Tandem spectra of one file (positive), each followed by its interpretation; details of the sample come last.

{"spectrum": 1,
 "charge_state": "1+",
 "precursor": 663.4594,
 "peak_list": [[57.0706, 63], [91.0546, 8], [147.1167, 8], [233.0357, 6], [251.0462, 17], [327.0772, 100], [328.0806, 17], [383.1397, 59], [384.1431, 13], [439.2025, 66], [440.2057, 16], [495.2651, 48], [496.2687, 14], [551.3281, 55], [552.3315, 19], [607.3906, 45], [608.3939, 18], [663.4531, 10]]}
Fragments with one fitting formula: 147.1167 C11H15+, 91.0546 C7H7+, 57.0706 C4H9+. Retention 308 s.

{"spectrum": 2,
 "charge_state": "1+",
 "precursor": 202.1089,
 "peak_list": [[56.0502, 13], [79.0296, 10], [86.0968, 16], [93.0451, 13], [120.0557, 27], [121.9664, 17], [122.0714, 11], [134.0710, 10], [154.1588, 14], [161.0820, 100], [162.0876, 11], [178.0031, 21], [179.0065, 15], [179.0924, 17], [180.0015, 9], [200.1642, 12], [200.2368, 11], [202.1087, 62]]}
Tentative composition C10H12N5+. Retention 310 s.
Peak formulas, by exact mass: 202.1087 C10H12N5+ precursor; 161.0820 C8H9N4+ loss of C2H3N; 134.0710 C7H8N3+ loss of C3H4N2; 122.0714 C6H8N3+ loss of C4H4N2; 120.0557 C6H6N3+ loss of C4H6N2; 93.0451 C5H5N2+ loss of C5H7N3; 79.0296 C4H3N2+ loss of C6H9N3; 56.0502 C3H6N+ loss of C7H6N4

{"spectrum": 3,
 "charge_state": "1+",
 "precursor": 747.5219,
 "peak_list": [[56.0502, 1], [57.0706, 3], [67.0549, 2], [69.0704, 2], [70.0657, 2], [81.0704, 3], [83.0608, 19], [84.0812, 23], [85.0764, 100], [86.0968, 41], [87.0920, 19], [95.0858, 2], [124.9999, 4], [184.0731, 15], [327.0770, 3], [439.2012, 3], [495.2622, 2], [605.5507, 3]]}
Fragments with one fitting formula: 87.0920 C4H11N2+, 86.0968 C5H12N+, 85.0764 C4H9N2+, 84.0812 C5H10N+, 83.0608 C4H7N2+. Possible markers: 84.0812 (lysine or pipecolate immonium). Retention 310 s.

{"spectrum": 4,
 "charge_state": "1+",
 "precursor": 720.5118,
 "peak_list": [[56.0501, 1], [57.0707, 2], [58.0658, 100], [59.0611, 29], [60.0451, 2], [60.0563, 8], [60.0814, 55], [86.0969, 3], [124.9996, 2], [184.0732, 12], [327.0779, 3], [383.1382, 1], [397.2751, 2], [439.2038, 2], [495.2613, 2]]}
Fragments with one fitting formula: 60.0814 C3H10N+, 59.0611 C2H7N2+, 58.0658 C3H8N+. Retention 311 s.

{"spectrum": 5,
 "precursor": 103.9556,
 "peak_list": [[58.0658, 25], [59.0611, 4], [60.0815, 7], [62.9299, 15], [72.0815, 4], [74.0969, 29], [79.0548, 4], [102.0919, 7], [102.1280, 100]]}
Unassigned. Retention 313 s.

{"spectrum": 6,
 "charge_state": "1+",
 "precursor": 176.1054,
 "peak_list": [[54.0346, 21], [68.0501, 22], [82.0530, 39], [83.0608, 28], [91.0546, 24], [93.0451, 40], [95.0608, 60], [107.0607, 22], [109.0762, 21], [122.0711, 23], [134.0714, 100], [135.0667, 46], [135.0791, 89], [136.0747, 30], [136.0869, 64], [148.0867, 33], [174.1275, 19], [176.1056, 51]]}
Fragments with one fitting formula: 148.0867 C8H10N3+, 136.0869 C7H10N3+, 134.0714 C7H8N3+, 122.0711 C6H8N3+, 109.0762 C6H9N2+, 107.0607 C6H7N2+, 91.0546 C7H7+, 68.0501 C4H6N+, 54.0346 C3H4N+. Possible markers: 91.0546 (benzyl or tropylium). Retention 313 s.

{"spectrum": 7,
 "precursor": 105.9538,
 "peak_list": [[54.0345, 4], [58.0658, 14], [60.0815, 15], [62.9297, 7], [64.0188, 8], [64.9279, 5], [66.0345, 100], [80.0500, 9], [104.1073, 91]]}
Unassigned. Retention 313 s.

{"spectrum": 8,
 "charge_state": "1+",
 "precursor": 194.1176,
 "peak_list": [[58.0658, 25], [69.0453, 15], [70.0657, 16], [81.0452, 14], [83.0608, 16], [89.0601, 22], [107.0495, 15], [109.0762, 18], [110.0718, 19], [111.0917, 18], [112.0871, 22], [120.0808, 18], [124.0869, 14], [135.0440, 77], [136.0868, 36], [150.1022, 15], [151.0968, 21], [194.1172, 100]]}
Ion C11H16NO2+, likely [M+H]+ of C11H15NO2; structure open. Retention 315 s.

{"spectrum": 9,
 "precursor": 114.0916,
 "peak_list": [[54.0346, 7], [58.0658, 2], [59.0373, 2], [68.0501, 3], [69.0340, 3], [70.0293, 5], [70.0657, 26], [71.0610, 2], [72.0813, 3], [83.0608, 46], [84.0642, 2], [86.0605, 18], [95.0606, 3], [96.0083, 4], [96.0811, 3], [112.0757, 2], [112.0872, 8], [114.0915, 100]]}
Ion C6H12NO+, likely [M+H]+ of C6H11NO; structure open. Retention 316 s.
Peak formulas, by exact mass: 114.0915 C6H12NO+ precursor; 96.0811 C6H10N+ loss of H2O; 86.0605 C4H8NO+ loss of C2H4; 72.0813 C4H10N+ loss of C2H2O; 70.0657 C4H8N+ loss of C2H4O; 70.0293 C3H4NO+ loss of C3H8; 69.0340 C4H5O+ loss of C2H7N; 68.0501 C4H6N+ loss of C2H6O; 58.0658 C3H8N+ loss of C3H4O; 54.0346 C3H4N+ loss of C3H8O

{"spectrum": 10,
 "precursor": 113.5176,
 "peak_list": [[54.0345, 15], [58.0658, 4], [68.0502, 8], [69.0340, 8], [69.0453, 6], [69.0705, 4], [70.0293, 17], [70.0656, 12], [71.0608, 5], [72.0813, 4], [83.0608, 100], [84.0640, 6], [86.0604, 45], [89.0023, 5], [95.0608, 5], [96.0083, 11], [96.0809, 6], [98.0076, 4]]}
No confident match or formula. Retention 316 s.

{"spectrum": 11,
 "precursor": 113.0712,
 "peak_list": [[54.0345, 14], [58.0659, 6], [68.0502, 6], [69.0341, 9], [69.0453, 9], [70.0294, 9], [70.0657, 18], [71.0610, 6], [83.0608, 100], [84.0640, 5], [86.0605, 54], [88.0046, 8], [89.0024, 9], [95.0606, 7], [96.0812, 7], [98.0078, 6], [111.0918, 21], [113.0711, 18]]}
Ion C5H9N2O+, likely [M+H]+ of C5H8N2O; structure open. Retention 316 s.
Peak formulas, by exact mass: 113.0711 C5H9N2O+ precursor; 95.0606 C5H7N2+ loss of H2O; 86.0605 C4H8NO+ loss of HCN; 83.0608 C4H7N2+ loss of CH2O; 71.0610 C3H7N2+ loss of C2H2O; 70.0657 C4H8N+ loss of HNCO; 70.0294 C3H4NO+ loss of C2H5N; 69.0453 C3H5N2+ loss of C2H4O; 69.0341 C4H5O+ loss of CH4N2; 68.0502 C4H6N+ loss of CH3NO; 58.0659 C3H8N+ loss of C2HNO; 54.0345 C3H4N+ loss of C2H5NO

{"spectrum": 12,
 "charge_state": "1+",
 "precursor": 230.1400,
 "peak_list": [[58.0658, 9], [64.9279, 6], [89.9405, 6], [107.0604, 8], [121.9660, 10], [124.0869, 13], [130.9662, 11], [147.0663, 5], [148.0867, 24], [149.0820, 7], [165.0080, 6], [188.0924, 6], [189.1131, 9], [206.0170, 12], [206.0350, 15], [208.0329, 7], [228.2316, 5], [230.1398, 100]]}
Tentative composition C12H16N5+. This scan alone may not settle the call. Retention 317 s.
Peak formulas, by exact mass: 230.1398 C12H16N5+ precursor; 189.1131 C10H13N4+ loss of C2H3N; 188.0924 C9H10N5+ loss of C3H6; 149.0820 C7H9N4+ loss of C5H7N; 148.0867 C8H10N3+ loss of C4H6N2; 147.0663 C7H7N4+ loss of C5H9N; 124.0869 C6H10N3+ loss of C6H6N2; 107.0604 C6H7N2+ loss of C6H9N3; 58.0658 C3H8N+ loss of C9H8N4

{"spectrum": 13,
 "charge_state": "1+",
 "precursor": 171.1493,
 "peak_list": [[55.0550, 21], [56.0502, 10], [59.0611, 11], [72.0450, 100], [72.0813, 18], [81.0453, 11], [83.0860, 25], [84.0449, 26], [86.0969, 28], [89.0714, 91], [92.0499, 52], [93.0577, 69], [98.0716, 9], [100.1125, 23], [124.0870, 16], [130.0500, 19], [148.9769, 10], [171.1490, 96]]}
Ion C9H19N2O+, likely [M+H]+ of C9H18N2O; structure open. Retention 318 s.
Peak formulas, by exact mass: 171.1490 C9H19N2O+ precursor; 100.1125 C6H14N+ loss of C3H5NO; 93.0577 C6H7N+•; 92.0499 C6H6N+ loss of C3H13NO; 89.0714 C3H9N2O+ loss of C6H10; 86.0969 C5H12N+ loss of C4H7NO; 84.0449 C4H6NO+ loss of C5H13N; 83.0860 C6H11+ loss of C3H8N2O; 81.0453 C4H5N2+ loss of C5H14O; 72.0813 C4H10N+ loss of C5H9NO; 72.0450 C3H6NO+ loss of C6H13N; 59.0611 C2H7N2+ loss of C7H12O; 56.0502 C3H6N+ loss of C6H13NO; 55.0550 C4H7+ loss of C5H12N2O
Chance of each structure for C9H18N2O [M+H]+: 0.35 3-Cyclohexyl-1,1-dimethylurea, CN(C)C(=O)NC1CCCCC1; 0.65 none of these

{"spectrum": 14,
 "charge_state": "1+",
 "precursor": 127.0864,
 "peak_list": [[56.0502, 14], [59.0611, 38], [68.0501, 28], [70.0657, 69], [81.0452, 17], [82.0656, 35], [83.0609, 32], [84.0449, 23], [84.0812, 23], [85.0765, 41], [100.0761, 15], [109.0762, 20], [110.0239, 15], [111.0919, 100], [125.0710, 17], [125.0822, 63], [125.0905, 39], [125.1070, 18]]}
Composition C6H11N2O+; not identified further. Retention 321 s.
Peak formulas, by exact mass: 109.0762 C6H9N2+ loss of H2O; 100.0761 C5H10NO+ loss of HCN; 85.0765 C4H9N2+ loss of C2H2O; 84.0812 C5H10N+ loss of HNCO; 84.0449 C4H6NO+ loss of C2H5N; 83.0609 C4H7N2+ loss of C2H4O; 82.0656 C5H8N+ loss of CH3NO; 81.0452 C4H5N2+ loss of C2H6O; 70.0657 C4H8N+ loss of C2H3NO; 68.0501 C4H6N+ loss of C2H5NO; 59.0611 C2H7N2+ loss of C4H4O; 56.0502 C3H6N+ loss of C3H5NO

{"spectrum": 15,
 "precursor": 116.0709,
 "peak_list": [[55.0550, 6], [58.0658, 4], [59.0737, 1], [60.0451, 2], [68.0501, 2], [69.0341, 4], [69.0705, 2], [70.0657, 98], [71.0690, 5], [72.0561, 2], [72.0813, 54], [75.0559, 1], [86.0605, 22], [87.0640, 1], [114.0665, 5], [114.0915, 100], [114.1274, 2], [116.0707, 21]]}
Composition C5H10NO2+; not identified further. Class: Carboxylic acids and derivatives. Retention 322 s.
Peak formulas, by exact mass: 116.0707 C5H10NO2+ precursor; 86.0605 C4H8NO+ loss of CH2O; 72.0813 C4H10N+ loss of CO2; 70.0657 C4H8N+ loss of CH2O2; 58.0658 C3H8N+ loss of C2H2O2; 55.0550 C4H7+ loss of CH3NO2

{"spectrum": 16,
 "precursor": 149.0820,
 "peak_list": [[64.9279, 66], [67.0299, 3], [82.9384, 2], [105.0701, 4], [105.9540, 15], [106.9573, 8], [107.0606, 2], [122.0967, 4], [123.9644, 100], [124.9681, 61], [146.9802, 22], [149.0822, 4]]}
Composition C7H9N4+; not identified further. This scan alone may not settle the call. Some main peaks are unassigned, so the spectrum may be mixed. Retention 323 s.

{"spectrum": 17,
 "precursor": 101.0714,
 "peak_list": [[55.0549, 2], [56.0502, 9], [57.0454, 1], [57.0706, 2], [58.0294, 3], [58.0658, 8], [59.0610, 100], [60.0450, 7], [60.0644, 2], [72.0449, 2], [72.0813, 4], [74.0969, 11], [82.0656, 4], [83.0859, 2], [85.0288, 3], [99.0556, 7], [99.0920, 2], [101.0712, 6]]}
Ion C4H9N2O+, likely [M+H]+ of C4H8N2O; structure open. Retention 324 s.
Peak formulas, by exact mass: 101.0712 C4H9N2O+ precursor; 60.0450 C2H6NO+ loss of C2H3N; 59.0610 C2H7N2+ loss of C2H2O; 58.0658 C3H8N+ loss of HNCO; 56.0502 C3H6N+ loss of CH3NO

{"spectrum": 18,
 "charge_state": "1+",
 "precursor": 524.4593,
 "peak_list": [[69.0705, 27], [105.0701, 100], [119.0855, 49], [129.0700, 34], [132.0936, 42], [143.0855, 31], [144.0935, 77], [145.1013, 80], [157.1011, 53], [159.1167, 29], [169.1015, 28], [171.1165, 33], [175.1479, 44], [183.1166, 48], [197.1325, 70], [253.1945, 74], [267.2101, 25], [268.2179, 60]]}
Tentative formulas, best first: C32H63NO2P+ (100% of fragment height). Fragments with one fitting formula: 171.1165 C13H15+, 169.1015 C13H13+, 159.1167 C12H15+, 157.1011 C12H13+, 145.1013 C11H13+, 143.0855 C11H11+, 129.0700 C10H9+, 119.0855 C9H11+, 105.0701 C8H9+, 69.0705 C5H9+. Retention 324 s.

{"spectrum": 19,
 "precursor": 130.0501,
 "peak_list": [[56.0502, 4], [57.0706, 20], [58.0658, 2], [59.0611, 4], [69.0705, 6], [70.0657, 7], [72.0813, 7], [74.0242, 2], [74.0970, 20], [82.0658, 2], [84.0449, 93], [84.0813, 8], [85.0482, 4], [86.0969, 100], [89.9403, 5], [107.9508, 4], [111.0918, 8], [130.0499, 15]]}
Composition C5H8NO3+; not identified further. Retention 325 s.

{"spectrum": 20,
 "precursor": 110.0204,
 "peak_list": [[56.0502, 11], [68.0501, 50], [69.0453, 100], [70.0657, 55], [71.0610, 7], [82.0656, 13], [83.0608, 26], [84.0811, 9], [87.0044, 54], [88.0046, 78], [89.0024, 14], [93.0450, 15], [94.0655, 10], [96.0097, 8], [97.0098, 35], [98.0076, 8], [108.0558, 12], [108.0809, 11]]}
No confident match or formula. Retention 326 s.

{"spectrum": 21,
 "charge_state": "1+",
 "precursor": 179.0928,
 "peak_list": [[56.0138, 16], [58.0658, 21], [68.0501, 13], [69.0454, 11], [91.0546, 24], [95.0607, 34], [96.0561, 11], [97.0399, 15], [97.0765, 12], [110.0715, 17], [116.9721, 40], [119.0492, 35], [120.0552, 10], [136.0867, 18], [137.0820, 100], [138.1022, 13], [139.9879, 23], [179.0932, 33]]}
Tentative composition C8H11N4O+. Retention 329 s.
Peak formulas, by exact mass: 179.0932 C8H11N4O+ precursor; 137.0820 C6H9N4+ loss of C2H2O; 136.0867 C7H10N3+ loss of HNCO; 110.0715 C5H8N3+ loss of C3H3NO; 97.0765 C5H9N2+ loss of C3H2N2O; 97.0399 C4H5N2O+ loss of C4H6N2; 96.0561 C4H6N3+ loss of C4H5NO; 95.0607 C5H7N2+ loss of C3H4N2O; 69.0454 C3H5N2+ loss of C5H6N2O; 68.0501 C4H6N+ loss of C4H5N3O; 58.0658 C3H8N+ loss of C5H3N3O; 56.0138 C2H2NO+ loss of C6H9N3

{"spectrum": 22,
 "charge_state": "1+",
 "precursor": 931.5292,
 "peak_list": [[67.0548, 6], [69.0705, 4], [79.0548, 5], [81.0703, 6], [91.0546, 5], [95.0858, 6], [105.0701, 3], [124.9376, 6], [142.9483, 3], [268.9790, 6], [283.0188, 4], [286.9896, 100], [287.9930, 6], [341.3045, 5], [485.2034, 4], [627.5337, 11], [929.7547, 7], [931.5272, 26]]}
Fragments with one fitting formula: 95.0858 C7H11+, 81.0703 C6H9+, 67.0548 C5H7+. Retention 329 s.

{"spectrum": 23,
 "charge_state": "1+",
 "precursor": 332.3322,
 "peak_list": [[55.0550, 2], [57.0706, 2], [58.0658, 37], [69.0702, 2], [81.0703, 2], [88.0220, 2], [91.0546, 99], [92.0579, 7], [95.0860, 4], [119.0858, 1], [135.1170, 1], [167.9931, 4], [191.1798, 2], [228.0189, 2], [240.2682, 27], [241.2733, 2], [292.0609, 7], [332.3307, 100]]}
Tentatively Benzyl-dimethyl-tetradecylammonium, CCCCCCCCCCCCCC[N+](C)(C)Cc1ccccc1 or a related isomer (C23H42N, [M]+). Class: Benzene and substituted derivatives. Retention 330 s.
Peak formulas, by exact mass: 332.3307 C23H42N+ precursor; 240.2682 C16H34N+ loss of C7H8; 91.0546 C7H7+; 58.0658 C3H8N+
Chance of each structure for C23H42N [M]+: 0.61 Benzyl-dimethyl-tetradecylammonium, CCCCCCCCCCCCCC[N+](C)(C)Cc1ccccc1; 0.39 none of these

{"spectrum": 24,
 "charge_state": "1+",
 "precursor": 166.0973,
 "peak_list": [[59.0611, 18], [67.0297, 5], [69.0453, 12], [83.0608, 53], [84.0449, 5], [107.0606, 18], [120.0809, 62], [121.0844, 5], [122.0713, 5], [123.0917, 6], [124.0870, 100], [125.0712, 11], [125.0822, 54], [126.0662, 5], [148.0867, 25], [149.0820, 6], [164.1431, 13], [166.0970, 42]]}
Ion C8H12N3O+, likely [M+H]+ of C8H11N3O; structure open. Retention 332 s.
Peak formulas, by exact mass: 166.0970 C8H12N3O+ precursor; 148.0867 C8H10N3+ loss of H2O; 126.0662 C5H8N3O+ loss of C3H4; 125.0712 C6H9N2O+ loss of C2H3N; 124.0870 C6H10N3+ loss of C2H2O; 123.0917 C7H11N2+ loss of HNCO; 122.0713 C6H8N3+ loss of C2H4O; 107.0606 C6H7N2+ loss of C2H5NO; 84.0449 C4H6NO+ loss of C4H6N2; 83.0608 C4H7N2+ loss of C4H5NO; 69.0453 C3H5N2+ loss of C5H7NO; 67.0297 C3H3N2+ loss of C5H9NO; 59.0611 C2H7N2+ loss of C6H5NO
Chance of each structure for C8H11N3O [M+H]+: 0.10 N-(4,6-dimethylpyrimidin-2-yl)acetamide, CC(=O)Nc1nc(C)cc(C)n1; 0.90 none of these

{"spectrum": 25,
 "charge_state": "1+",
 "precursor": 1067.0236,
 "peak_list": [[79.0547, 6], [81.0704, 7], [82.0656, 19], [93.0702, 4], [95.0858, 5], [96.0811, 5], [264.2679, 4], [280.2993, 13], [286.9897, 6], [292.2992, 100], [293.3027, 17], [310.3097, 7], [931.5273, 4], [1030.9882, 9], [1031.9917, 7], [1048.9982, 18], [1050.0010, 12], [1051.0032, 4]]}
Mass differences fit NH3 to 1050.0010. Fragments with one fitting formula: 96.0811 C6H10N+, 95.0858 C7H11+, 82.0656 C5H8N+, 81.0704 C6H9+, 79.0547 C6H7+. Retention 332 s.

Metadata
Acquired on: Q Exactive Plus
Study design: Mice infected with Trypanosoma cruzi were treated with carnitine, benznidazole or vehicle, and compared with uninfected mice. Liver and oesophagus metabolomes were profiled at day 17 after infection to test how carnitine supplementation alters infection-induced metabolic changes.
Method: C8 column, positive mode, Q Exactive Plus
Run type: pooled QC
Data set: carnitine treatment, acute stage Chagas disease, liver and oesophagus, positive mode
